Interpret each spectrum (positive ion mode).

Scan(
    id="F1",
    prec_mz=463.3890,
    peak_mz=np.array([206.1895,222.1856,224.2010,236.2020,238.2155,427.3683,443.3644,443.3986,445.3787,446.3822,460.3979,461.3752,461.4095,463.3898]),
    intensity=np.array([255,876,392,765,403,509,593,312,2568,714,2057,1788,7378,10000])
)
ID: Likely formula C28H50N2O3 ([M+H]+, ion C28H51N2O3+). RT 21.7 min.

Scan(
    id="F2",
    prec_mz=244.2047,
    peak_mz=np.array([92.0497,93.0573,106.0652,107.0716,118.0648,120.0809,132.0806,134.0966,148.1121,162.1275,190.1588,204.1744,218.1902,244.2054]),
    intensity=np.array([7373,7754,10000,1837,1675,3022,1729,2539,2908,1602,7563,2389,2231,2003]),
    ion=["C6H6N+ (C11H20 lost)","","C7H8N+ (C10H18 lost)","","C8H8N+ (C9H18 lost)","","C9H10N+ (C8H16 lost)","C9H12N+ (C8H14 lost)","C10H14N+ (C7H12 lost)","C11H16N+ (C6H10 lost)","","C14H22N+ (C3H4 lost)","C15H24N+ (C2H2 lost)","C17H26N+ precursor"]
)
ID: Ion formula probably C17H26N+. This scan alone may not settle the call. RT 21.9 min.

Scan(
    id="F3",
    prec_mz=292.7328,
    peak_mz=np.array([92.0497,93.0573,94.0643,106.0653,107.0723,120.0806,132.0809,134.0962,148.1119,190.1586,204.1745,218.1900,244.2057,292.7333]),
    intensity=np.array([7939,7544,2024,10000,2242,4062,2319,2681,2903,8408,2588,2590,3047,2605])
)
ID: By mass alone: 92.0497 C6H6N+. No confident formula. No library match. RT 21.9 min.

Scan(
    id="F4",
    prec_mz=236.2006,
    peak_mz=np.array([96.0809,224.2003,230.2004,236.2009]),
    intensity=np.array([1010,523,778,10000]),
    ion=["C6H10N+ (C9H16O lost)","","","C15H26NO+ precursor"]
)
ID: Likely formula C15H25NO ([M+H]+, ion C15H26NO+). RT 21.8 min.

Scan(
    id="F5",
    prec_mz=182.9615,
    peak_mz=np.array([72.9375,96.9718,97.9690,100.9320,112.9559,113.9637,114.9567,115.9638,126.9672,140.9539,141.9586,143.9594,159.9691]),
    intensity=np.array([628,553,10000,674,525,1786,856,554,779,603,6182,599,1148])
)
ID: Reads as inorganic or metal-containing ion. RT 22.4 min.

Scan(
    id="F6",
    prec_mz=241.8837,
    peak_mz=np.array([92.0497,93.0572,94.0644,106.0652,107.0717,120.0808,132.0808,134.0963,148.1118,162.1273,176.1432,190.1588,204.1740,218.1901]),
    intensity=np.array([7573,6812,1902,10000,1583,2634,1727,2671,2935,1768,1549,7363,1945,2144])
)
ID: No confident formula. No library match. RT 22.0 min.

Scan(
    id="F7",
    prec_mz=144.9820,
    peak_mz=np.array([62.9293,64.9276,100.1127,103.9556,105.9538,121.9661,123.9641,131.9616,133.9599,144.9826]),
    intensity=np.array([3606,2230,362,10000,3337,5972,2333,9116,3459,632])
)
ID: Reads as inorganic or metal-containing ion. RT 20.7 min.

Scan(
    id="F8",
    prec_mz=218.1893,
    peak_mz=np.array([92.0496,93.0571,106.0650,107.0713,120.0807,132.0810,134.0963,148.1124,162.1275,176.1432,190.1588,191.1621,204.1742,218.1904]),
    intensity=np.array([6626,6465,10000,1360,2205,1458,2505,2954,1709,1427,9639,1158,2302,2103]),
    ion=["C6H6N+ (C9H18 lost)","","C7H8N+ (C8H16 lost)","","","C9H10N+ (C6H14 lost)","C9H12N+ (C6H12 lost)","C10H14N+ (C5H10 lost)","C11H16N+ (C4H8 lost)","C12H18N+ (C3H6 lost)","","","C14H22N+ (CH2 lost)","C15H24N+ precursor"]
)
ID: Likely formula C15H23N ([M+H]+, ion C15H24N+). RT 21.9 min.

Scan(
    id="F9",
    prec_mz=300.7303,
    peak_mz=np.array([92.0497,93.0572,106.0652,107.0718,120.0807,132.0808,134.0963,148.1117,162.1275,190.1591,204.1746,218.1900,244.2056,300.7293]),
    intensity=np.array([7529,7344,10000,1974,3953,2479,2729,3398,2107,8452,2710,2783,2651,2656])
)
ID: By mass alone: 92.0497 C6H6N+. No confident formula. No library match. RT 21.9 min.

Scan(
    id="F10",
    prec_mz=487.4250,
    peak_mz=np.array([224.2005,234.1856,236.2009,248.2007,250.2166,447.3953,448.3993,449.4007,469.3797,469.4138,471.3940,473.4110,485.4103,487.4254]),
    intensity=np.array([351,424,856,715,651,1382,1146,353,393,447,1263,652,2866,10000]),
    ion=["C14H26NO+","C15H24NO+","C15H26NO+","C16H26NO+","C16H28NO+","C28H51N2O2+ (C3H4 lost)","","","","C31H53N2O+ (H2O lost)","C30H51N2O2+ (CH4 lost)","C30H53N2O2+ (CH2 lost)","","C31H55N2O2+ precursor"]
)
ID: Likely formula C31H54N2O2 ([M+H]+, ion C31H55N2O2+). RT 21.7 min.

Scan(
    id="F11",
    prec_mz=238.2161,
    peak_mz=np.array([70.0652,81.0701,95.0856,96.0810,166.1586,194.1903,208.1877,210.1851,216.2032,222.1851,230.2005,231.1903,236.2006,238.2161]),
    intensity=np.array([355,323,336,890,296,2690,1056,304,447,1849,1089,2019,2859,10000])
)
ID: Likely formula C15H27NO ([M+H]+, ion C15H28NO+). RT 21.7 min.

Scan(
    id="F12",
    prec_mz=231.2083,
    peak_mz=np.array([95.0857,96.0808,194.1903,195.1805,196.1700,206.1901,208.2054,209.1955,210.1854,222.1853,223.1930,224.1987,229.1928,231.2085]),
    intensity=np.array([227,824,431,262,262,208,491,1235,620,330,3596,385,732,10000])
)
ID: By mass alone: 95.0857 C7H11+. No confident formula. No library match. RT 21.7 min.

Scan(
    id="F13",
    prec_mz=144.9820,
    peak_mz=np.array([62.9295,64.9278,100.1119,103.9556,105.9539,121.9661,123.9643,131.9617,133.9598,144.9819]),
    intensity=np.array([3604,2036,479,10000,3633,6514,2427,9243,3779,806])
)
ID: Reads as inorganic or metal-containing ion. RT 21.8 min.

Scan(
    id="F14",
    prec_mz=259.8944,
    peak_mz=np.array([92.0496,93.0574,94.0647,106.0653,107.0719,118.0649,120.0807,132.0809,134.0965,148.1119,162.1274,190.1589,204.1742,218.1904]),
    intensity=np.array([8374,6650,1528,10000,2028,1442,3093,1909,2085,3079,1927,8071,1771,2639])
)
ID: No confident formula. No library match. RT 22.1 min.

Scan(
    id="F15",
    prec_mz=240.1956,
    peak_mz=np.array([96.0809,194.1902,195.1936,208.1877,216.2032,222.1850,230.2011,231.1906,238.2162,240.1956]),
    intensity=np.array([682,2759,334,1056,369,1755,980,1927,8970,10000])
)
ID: Ion formula probably C14H26NO2+. RT 21.7 min.

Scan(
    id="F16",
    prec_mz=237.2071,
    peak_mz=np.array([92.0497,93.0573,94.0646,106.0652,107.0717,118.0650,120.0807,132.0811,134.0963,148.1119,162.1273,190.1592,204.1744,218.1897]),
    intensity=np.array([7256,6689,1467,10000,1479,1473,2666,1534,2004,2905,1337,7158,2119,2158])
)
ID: By mass alone: 162.1273 C11H16N+, 148.1119 C10H14N+, 134.0963 C9H12N+, 106.0652 C7H8N+, 94.0646 C6H8N+, 92.0497 C6H6N+. Formula candidates: C13H25N4+ (score 0.12, explains 74%). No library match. RT 22.0 min.

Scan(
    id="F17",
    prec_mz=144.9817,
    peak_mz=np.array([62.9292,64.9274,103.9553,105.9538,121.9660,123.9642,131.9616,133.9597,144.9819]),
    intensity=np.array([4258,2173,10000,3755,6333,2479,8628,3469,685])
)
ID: Reads as inorganic or metal-containing ion. RT 18.3 min.

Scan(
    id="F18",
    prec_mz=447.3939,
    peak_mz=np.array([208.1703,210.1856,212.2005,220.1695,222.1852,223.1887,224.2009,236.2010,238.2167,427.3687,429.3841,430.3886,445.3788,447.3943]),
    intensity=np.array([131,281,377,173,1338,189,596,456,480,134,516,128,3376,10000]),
    ion=["","C13H24NO+","C13H26NO+","C14H22NO+","C14H24NO+","","C14H26NO+","C15H26NO+","C15H28NO+","","C28H49N2O+ (H2O lost)","","","C28H51N2O2+ precursor"]
)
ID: Ion formula C28H51N2O2+; adduct and structure open. RT 21.7 min.

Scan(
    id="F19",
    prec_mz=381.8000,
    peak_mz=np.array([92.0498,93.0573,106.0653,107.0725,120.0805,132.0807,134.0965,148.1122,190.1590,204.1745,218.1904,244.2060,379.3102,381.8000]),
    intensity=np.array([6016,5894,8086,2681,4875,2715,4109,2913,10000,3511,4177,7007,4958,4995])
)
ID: By mass alone: 148.1122 C10H14N+, 134.0965 C9H12N+, 132.0807 C9H10N+, 106.0653 C7H8N+, 92.0498 C6H6N+. No confident formula. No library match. RT 21.8 min.

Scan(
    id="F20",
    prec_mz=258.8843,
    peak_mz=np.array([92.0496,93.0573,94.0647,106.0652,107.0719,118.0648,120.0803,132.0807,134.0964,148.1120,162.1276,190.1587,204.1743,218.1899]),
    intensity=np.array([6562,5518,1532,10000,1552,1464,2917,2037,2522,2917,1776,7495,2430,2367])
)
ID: No confident formula. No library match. RT 22.1 min.

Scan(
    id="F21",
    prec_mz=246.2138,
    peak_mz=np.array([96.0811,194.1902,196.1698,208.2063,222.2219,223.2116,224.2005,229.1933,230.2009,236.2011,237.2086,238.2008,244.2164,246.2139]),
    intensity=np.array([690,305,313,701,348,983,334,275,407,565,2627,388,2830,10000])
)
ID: No confident formula. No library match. RT 21.7 min.

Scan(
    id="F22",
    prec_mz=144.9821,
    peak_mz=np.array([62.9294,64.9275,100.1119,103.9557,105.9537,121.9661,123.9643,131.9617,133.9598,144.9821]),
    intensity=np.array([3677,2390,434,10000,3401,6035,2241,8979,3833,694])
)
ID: Reads as inorganic or metal-containing ion. RT 21.3 min.

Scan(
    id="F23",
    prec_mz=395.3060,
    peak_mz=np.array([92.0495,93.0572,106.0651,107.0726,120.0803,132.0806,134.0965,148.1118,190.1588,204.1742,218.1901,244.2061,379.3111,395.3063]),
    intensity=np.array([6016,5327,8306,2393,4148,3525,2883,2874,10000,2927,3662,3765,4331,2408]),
    ion=["C6H6N+","","C7H8N+","","","C9H10N+","C9H12N+","C10H14N+","","C14H22N+ (C12H17NO lost)","C15H24N+ (C11H15NO lost)","C17H26N+ (C9H13NO lost)","","C26H39N2O+ precursor"]
)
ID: Likely formula C26H38N2O ([M+H]+, ion C26H39N2O+). RT 21.9 min.

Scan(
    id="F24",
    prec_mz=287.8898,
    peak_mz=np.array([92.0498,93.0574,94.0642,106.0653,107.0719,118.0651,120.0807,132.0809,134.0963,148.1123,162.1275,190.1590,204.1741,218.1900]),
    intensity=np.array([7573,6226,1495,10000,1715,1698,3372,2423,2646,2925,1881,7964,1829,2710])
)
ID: No confident formula. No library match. RT 22.1 min.

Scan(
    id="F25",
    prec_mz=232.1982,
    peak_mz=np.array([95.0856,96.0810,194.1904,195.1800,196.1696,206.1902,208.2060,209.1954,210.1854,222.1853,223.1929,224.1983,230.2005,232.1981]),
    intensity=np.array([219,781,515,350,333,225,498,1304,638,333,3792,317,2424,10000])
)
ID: No confident formula. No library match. RT 21.7 min.

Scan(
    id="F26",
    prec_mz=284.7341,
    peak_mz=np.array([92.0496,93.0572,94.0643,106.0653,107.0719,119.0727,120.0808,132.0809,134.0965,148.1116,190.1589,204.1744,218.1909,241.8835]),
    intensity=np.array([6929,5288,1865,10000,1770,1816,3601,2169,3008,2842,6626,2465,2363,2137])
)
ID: No confident formula. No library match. RT 22.1 min.

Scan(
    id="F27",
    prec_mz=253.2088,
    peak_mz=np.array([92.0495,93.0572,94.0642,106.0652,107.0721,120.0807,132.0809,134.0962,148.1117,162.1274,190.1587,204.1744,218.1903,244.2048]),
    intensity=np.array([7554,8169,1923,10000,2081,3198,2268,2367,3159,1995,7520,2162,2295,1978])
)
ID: No confident formula. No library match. RT 21.9 min.

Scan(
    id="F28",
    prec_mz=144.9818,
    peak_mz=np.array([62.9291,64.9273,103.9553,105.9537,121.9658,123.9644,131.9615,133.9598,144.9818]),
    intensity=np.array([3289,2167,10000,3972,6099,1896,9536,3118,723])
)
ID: Reads as inorganic or metal-containing ion. RT 18.8 min.

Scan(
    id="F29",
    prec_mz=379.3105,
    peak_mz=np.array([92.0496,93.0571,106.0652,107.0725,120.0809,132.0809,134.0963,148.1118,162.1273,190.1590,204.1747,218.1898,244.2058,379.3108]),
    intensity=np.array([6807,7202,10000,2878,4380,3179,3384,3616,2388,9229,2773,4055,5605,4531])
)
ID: The ion at 190.1590 would be the monomer if this is a proton-bound dimer. By mass alone: 162.1273 C11H16N+, 148.1118 C10H14N+, 134.0963 C9H12N+, 132.0809 C9H10N+, 106.0652 C7H8N+, 92.0496 C6H6N+. Formula candidates: C26H39N2+ (score 0.43, explains 97%). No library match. RT 21.9 min.

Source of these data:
Species: Xestospongia (sponge)
Sample: setting: Solomon Islands; method: C18 reversed phase, positive ESI, Bruker ImpactII Qq-TOF; material: frozen sponge tissue; extract: dichloromethane-methanol (1:1)
Project: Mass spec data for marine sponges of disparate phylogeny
